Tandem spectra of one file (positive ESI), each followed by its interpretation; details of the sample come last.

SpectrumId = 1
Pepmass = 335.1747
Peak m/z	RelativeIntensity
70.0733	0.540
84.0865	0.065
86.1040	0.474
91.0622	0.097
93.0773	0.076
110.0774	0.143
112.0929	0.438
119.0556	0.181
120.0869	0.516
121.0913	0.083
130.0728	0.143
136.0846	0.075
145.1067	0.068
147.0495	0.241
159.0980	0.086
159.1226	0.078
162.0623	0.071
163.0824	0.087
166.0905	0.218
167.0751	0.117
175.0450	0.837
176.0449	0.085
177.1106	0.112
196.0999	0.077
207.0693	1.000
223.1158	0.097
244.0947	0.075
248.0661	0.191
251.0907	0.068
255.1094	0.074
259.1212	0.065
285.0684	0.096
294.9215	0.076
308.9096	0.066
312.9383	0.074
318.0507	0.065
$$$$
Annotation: Tentative composition C16H23N4O4+. This scan alone may not settle the call. tR 3.4 min.

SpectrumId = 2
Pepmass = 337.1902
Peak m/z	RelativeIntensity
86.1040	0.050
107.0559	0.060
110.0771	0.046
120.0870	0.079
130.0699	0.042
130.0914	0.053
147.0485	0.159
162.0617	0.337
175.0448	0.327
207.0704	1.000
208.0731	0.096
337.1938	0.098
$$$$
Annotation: Tentative composition C21H25N2O2+. This scan alone may not settle the call. (p = 0.74). tR 3.3 min.

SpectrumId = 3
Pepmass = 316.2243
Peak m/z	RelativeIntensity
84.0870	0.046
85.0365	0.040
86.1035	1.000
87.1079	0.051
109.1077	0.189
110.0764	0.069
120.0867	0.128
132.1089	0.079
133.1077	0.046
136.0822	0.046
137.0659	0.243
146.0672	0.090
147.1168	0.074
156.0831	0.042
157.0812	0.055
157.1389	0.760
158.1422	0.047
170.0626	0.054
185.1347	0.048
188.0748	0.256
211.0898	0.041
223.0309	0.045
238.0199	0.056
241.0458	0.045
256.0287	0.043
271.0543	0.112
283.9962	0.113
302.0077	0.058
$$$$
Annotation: Assigned ions: 185.1347 C14H17+, 170.0626 C11H8NO+, 156.0831 C11H10N+, 147.1168 C11H15+. Tentative composition C15H30N3O4+. Much of the strong signal is not assigned to this ion. tR 3.3 min.

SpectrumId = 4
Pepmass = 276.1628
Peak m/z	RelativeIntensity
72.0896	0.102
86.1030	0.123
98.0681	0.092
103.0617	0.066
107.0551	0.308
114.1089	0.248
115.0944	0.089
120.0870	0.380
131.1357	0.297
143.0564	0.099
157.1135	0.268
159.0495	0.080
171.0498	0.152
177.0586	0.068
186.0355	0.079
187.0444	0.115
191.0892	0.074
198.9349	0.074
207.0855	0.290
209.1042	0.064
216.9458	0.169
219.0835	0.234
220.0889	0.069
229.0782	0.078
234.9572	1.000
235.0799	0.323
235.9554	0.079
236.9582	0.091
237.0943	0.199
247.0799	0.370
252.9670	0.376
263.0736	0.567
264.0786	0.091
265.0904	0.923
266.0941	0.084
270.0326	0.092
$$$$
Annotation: Reads as iron adduct ion (FeC12H30NO2+). (p = 0.78). tR 3.4 min.

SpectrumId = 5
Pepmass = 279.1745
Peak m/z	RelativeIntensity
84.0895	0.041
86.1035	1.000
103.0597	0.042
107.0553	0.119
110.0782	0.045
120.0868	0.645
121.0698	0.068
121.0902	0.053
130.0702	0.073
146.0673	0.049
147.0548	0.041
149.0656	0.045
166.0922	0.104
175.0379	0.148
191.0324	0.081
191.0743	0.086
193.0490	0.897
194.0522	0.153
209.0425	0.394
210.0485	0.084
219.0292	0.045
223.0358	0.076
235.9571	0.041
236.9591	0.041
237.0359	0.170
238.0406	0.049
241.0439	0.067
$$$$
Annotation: Tentative composition C15H23N2O3+. This scan alone may not settle the call. Much of the strong signal is not assigned to this ion. tR 3.2 min.

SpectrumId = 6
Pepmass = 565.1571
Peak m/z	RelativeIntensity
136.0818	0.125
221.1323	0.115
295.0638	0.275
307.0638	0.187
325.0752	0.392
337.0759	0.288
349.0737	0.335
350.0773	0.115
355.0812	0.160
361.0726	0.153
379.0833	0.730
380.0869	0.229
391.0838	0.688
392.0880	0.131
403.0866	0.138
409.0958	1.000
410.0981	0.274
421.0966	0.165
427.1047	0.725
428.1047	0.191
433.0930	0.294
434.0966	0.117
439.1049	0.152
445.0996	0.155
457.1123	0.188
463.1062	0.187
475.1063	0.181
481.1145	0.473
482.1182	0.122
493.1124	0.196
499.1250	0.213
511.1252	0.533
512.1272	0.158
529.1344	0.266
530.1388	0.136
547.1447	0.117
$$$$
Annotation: Neutral losses: H2O to 547.1447, 2 H2O to 529.1344, 3 H2O to 511.1252. Main product ions: 511.1252 C26H23O11+, 427.1047 C22H19O9+. Ion formula C26H29O14+; adduct and structure open. Likely class: Flavonoids. (p = 1.00). tR 3.4 min.

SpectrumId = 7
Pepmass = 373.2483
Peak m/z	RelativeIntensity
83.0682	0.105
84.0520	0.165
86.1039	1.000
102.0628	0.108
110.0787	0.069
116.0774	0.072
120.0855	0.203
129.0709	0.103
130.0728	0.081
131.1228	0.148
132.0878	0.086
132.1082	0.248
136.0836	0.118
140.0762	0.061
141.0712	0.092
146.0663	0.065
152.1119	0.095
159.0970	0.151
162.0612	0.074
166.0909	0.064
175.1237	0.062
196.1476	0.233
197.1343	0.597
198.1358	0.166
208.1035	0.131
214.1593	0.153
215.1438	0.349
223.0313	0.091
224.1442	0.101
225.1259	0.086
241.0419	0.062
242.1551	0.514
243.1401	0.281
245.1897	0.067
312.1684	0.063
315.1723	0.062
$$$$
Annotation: Peaks explained: 242.1551 C16H20NO+, 215.1438 C15H19O+, 214.1593 C15H20N+, 197.1343 C15H17+. Likely formula C17H32N4O5 ([M+H]+, ion C17H33N4O5+). (p = 0.87). tR 3.4 min.

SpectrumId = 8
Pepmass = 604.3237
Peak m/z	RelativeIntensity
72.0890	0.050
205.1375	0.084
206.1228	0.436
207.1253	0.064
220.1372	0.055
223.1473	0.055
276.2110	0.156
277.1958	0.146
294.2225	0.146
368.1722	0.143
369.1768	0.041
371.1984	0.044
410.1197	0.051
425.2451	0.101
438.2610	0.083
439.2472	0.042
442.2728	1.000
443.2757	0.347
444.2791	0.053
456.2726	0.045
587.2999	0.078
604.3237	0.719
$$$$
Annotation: Neutral losses: C6H10O5 to 442.2728. Tentative formulas, best first: C35H46N3O4S+ (score 0.12, explains 97%); C29H51NO10P+ (score 0.11, explains 97%); C32H50N3O4S2+ (score 0.08, explains 97%). tR 3.1 min.

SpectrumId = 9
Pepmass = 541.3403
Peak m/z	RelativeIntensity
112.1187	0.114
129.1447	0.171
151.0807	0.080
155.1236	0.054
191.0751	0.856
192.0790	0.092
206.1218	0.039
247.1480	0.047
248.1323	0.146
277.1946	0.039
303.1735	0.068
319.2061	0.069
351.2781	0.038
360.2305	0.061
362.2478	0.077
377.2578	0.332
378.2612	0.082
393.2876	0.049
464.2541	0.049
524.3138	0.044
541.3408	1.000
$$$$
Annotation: Likely formula C30H44N4O5 ([M+H]+, ion C30H45N4O5+). (p = 0.74). tR 3.3 min.

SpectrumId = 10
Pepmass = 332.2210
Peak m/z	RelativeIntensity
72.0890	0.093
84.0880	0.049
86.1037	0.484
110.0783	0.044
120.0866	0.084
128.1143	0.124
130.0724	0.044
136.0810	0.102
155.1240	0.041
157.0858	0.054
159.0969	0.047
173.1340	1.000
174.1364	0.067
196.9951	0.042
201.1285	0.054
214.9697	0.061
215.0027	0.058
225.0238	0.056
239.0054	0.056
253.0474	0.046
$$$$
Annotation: Main product ions: 201.1285 C14H17O+, 173.1340 C13H17+. Tentative composition C15H30N3O5+. (p = 0.68). tR 3.3 min.
Candidates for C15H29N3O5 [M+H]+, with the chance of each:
0.15 Ser-Leu-Leu, CC(C)CC(NC(=O)C(CC(C)C)NC(=O)C(N)CO)C(=O)O
0.04 Ser-Ile-Ile, CCC(C)C(NC(=O)C(NC(=O)C(N)CO)C(C)CC)C(=O)O
0.04 Thr-Val-Leu, CC(C)CC(NC(=O)C(NC(=O)C(N)C(C)O)C(C)C)C(=O)O
0.04 Ser-Ile-Leu, CCC(C)C(NC(=O)C(N)CO)C(=O)NC(CC(C)C)C(=O)O
0.03 Ser-Leu-Ile, CCC(C)C(NC(=O)C(CC(C)C)NC(=O)C(N)CO)C(=O)O
0.70 none of these

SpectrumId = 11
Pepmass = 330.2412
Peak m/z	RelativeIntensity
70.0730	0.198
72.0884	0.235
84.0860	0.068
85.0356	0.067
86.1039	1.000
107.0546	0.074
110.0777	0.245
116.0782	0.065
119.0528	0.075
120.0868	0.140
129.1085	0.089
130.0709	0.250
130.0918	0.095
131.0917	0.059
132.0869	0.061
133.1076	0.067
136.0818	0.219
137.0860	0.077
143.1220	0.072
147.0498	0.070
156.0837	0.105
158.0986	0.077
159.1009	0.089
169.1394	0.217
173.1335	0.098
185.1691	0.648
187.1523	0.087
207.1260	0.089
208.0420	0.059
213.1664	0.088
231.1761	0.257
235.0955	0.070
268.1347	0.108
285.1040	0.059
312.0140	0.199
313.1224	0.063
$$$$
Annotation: Tentative composition C16H32N3O4+. This scan alone may not settle the call. Much of the strong signal is not assigned to this ion. tR 3.2 min.

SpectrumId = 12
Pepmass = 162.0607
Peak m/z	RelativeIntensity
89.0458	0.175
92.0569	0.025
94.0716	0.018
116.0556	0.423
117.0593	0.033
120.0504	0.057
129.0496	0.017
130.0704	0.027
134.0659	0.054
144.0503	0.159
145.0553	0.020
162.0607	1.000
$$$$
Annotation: Neutral losses: H2O to 144.0503, CO to 134.0659, C2H2O to 120.0504, CH2O2 to 116.0556. Tentative composition C6H12NO2S+. This scan alone may not settle the call. tR 3.4 min.

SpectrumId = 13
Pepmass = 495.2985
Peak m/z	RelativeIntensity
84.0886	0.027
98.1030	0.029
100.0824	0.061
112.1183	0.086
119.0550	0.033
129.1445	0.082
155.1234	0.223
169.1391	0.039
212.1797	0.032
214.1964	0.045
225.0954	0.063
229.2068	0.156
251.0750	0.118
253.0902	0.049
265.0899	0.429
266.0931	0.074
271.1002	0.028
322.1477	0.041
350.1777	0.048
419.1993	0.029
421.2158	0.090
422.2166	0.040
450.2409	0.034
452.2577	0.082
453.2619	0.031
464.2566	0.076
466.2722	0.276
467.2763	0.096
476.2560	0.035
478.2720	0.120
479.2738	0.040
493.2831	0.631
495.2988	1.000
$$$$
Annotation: Neutral losses: NH3 to 478.2720, CH5N to 464.2566. Tentative composition C28H39N4O4+. This scan alone may not settle the call. (p = 0.73). tR 3.3 min.
Candidates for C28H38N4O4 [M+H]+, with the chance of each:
0.11 O=C1CC2NCCCNCCCCN(CCCN1)C(=O)CCc1ccc(O)c(c1)Oc1ccc2cc1 (in silico)
0.89 none of these

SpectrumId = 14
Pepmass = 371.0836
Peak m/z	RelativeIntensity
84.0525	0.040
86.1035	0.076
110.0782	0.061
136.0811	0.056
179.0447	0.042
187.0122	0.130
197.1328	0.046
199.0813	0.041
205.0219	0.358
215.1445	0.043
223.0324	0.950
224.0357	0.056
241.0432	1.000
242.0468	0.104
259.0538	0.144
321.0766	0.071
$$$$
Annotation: Reads as metal adduct ion. This scan alone may not settle the call. (p = 0.62). tR 3.3 min.

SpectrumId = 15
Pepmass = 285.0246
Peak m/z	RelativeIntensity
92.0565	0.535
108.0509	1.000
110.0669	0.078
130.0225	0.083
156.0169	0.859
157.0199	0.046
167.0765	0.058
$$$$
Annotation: Tentative composition C10H10ClN4O2S+. This scan alone may not settle the call. Much of the strong signal is not assigned to this ion. tR 3.4 min.

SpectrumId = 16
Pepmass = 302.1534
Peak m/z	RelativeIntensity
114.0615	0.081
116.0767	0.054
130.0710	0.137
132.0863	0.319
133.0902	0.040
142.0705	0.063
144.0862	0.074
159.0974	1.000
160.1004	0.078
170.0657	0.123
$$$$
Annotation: Tentative composition C16H20N3O3+. This scan alone may not settle the call. Much of the strong signal is not assigned to this ion. tR 3.2 min.

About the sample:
Organism or sample type: Mus musculus
Instrument: impact
Treatment: Trypanosoma cruzi infection (CL+Luc)
Material: feces
Health: Chagas disease (infected)
Time: day 3 post-infection
Extract: 50% methanol
Method: LC-MS C18 positive ESI, maXis Impact
Infection phase: post
Latitude and longitude as deposited: 32.84 N, 117.26 W
